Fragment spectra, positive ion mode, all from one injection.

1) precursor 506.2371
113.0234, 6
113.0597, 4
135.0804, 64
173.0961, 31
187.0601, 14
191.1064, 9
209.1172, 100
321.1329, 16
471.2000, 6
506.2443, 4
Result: Tentative formulas, best first: C26H36NO9+, score 0.80. If C26H36NO9+: fragments: 471.2000 C26H31O8+, 321.1329 C17H21O6+, 209.1172 C12H17O3+, 191.1064 C12H15O2+, 187.0601 C8H11O5+, 173.0961 C12H13O+, 135.0804 C9H11O+, 113.0234 C5H5O3+. Eluted at 3.6 min.

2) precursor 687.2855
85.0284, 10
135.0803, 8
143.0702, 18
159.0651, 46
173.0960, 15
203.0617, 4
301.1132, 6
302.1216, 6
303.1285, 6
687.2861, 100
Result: Small ions: 143.0702 C7H11O3+, 85.0284 C4H5O2+. Eluted at 4.8 min.

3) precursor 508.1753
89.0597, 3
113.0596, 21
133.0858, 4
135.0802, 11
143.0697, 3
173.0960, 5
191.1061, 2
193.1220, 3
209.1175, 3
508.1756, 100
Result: Tentative formulas, best first: C19H30N3O13+, score 0.25. Small ions: 89.0597 C4H9O2+. Eluted at 3.8 min.

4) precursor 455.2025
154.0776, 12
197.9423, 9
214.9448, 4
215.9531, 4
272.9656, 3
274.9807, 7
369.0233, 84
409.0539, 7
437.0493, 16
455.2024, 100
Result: Best ion formula, uncertain: C24H32NaO7+. This ion alone may not settle the call. Eluted at 3.7 min.

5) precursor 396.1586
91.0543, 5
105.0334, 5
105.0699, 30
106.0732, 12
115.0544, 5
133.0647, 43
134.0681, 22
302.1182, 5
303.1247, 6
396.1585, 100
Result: Small ions: 115.0544 C9H7+, 105.0699 C8H9+, 91.0543 C7H7+. Eluted at 4.2 min.

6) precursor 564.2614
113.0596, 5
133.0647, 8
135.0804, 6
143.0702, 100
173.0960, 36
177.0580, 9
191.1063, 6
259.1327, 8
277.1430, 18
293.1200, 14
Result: Tentative formulas, best first: C29H42NO8S+, score 0.55. If C29H42NO8S+: fragment formulas: 293.1200 C16H21O3S+, 277.1430 C16H21O4+, 259.1327 C16H19O3+, 191.1063 C12H15O2+, 177.0580 C7H13O3S+, 173.0960 C12H13O+, 143.0702 C7H11O3+, 135.0804 C9H11O+, 133.0647 C9H9O+, 113.0596 C6H9O2+. Eluted at 4.6 min.

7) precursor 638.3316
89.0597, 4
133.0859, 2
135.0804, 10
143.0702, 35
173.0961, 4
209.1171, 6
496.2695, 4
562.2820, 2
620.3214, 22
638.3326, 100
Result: Tentative formulas, best first: C36H48NO9+, score 0.64. If C36H48NO9+: main product ions: 620.3214 C36H46NO8+, 562.2820 C33H40NO7+, 496.2695 C29H38NO6+, 209.1171 C12H17O3+, 173.0961 C12H13O+, 143.0702 C7H11O3+, 135.0804 C9H11O+. Losses from the precursor: H2O to 620.3214. Eluted at 3.7 min.

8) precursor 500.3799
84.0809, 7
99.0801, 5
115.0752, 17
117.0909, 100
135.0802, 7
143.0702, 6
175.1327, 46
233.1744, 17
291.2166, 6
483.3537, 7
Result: Likely PPG (8), CC(O)COC(C)COC(C)COC(C)COC(C)COC(C)COC(C)COC(C)CO (C24H50O9, [M+NH4]+). Eluted at 3.7 min.
Assigned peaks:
- 483.3537 C24H51O9+
- 233.1744 C12H25O4+
- 175.1327 C9H19O3+
- 143.0702 C7H11O3+
- 135.0802 C9H11O+
- 117.0909 C6H13O2+
- 115.0752 C6H11O2+
- 99.0801 C6H11O+
Structure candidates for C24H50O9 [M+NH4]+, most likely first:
- 0.76 PPG (8), CC(O)COC(C)COC(C)COC(C)COC(C)COC(C)COC(C)COC(C)CO
- 0.05 OCCCOCCCOCCCOCCCOCCCOCCCOCCCOCCCO
- 0.04 CC(O)COC(C)COC(C)COC(C)COCC(C)OCC(C)OCC(C)OCC(C)O
- 0.15 something else

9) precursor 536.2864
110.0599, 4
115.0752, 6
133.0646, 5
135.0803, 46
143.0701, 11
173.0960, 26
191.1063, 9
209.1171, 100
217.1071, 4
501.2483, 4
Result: Tentative formulas, best first: C28H42NO9+, score 0.16. Eluted at 3.8 min.

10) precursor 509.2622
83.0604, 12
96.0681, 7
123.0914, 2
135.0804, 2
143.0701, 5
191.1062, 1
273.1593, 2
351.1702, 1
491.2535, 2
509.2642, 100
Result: Tentative formulas, best first: C29H37N2O6+, score 0.55. If right, neutral C29H36N2O6, [M+H]+. If C29H37N2O6+: peaks explained: 491.2535 C29H35N2O5+, 351.1702 C21H23N2O3+, 273.1593 C16H21N2O2+, 191.1062 C12H15O2+, 143.0701 C7H11O3+, 135.0804 C9H11O+, 123.0914 C7H11N2+, 83.0604 C4H7N2+. Losses from the precursor: H2O to 491.2535. Eluted at 3.8 min.

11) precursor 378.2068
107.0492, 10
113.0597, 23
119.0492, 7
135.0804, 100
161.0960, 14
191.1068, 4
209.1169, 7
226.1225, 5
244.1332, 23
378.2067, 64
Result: Best ion formula, uncertain: C24H28NO3+. Eluted at 3.7 min.
Assigned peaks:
- 378.2067 precursor
- 244.1332 C15H18NO2+
- 226.1225 C15H16NO+
- 209.1169 C12H17O3+
- 191.1068 C12H15O2+
- 161.0960 C11H13O+
- 135.0804 C9H11O+
- 119.0492 C8H7O+
- 113.0597 C6H9O2+
- 107.0492 C7H7O+
Structure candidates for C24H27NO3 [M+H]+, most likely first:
- 0.44 CCOc1ccc(C=C2CN(C)CC(=Cc3ccc(OCC)cc3)C2=O)cc1
- 0.56 something else

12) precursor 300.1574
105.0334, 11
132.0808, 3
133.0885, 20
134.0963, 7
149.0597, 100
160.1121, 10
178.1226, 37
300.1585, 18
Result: Ion C18H22NO3+, likely [M+H]+ of C18H21NO3; structure open. Likely class: Benzene and substituted derivatives. Eluted at 4.1 min.
Assigned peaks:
- 300.1585 precursor
- 178.1226 C11H16NO+
- 160.1121 C11H14N+
- 149.0597 C9H9O2+
- 134.0963 C9H12N+
- 105.0334 C7H5O+
Structure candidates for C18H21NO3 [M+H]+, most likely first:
- 0.12 Cc1cccc(N(CCO)CCOC(=O)c2ccccc2)c1 (in silico)
- 0.03 Cc1ccc(N(CCO)CCOC(=O)c2ccccc2)cc1 (in silico)
- 0.85 something else

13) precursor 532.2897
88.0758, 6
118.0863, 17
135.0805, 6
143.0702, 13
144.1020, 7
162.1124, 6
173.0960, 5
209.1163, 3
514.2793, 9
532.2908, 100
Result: Ion C29H42NO8+, likely [M+H]+ of C29H41NO8; structure open. Likely class: Benzene and substituted derivatives. Eluted at 3.5 min.
Assigned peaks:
- 532.2908 precursor
- 514.2793 C29H40NO7+
- 209.1163 C12H17O3+
- 173.0960 C12H13O+
- 162.1124 C7H16NO3+
- 144.1020 C7H14NO2+
- 143.0702 C7H11O3+
- 135.0805 C9H11O+
- 118.0863 C5H12NO2+
- 88.0758 C4H10NO+

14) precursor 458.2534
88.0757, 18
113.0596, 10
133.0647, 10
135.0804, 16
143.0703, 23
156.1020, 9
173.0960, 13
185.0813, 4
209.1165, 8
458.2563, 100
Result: Tentative formulas, best first: C26H36NO6+, score 0.89. If right, neutral C26H35NO6, [M+H]+. If C26H36NO6+: fragments: 209.1165 C12H17O3+, 185.0813 C9H13O4+, 173.0960 C12H13O+, 156.1020 C8H14NO2+, 143.0703 C7H11O3+, 135.0804 C9H11O+, 133.0647 C9H9O+, 113.0596 C6H9O2+, 88.0757 C4H10NO+. Eluted at 3.6 min.

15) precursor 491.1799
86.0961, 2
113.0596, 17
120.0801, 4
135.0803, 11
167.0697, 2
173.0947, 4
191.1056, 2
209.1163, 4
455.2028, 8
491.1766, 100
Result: Losses from the precursor: HCl to 455.2028. Small ions: 120.0801 C8H10N+, 86.0961 C5H12N+. Commonly read as 120.0801 (phenylalanine immonium), though other structures fit. Eluted at 3.7 min.

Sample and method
Species: Homo sapiens
Instrument: Q Exactive
Material: tooth powder
Clinical group: no disease reported
Extract: methanol-water (1:1)
Method: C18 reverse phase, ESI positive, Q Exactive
Study: phase2 1000 teeth
Keywords: Teeth, Stains
